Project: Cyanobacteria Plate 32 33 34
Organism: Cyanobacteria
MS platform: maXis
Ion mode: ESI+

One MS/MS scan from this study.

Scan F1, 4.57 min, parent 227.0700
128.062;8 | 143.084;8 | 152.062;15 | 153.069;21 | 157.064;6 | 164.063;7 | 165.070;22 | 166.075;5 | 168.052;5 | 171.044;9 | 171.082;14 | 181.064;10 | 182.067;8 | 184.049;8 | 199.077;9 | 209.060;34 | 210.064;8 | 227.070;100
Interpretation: Likely formula C14H10O3 ([M+H]+, ion C14H11O3+).
Candidates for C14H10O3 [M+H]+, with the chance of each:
- O=c1ccc2cc3c(cc2o1)C#CCCOC3 11%
- Dithranol, O=C1c2c(O)cccc2Cc2cccc(O)c21 6%
- 3-hydroxy-4-methyl-6H-benzo[c]chromen-6-one, Cc1c(O)ccc2c1oc(=O)c1ccccc12 4%
- 7-hydroxy-9-methylbenzo[c]chromen-6-one, Cc1cc(O)c2c(=O)oc3ccccc3c2c1 4%
- not listed 75%
Peaks:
- 227.070 = C14H11O3+ precursor
- 209.060 = C14H9O2+ (loss of H2O)
- 181.064 = C13H9O+ (loss of CH2O2)
- 171.044 = C11H7O2+ (loss of C3H4O)
- 165.070 = C13H9+ (loss of CH2O3)
- 157.064 = C11H9O+ (loss of C3H2O2)
- 153.069 = C12H9+ (loss of C2H2O3)
- 152.062 = C12H8+•
- 128.062 = C10H8+•
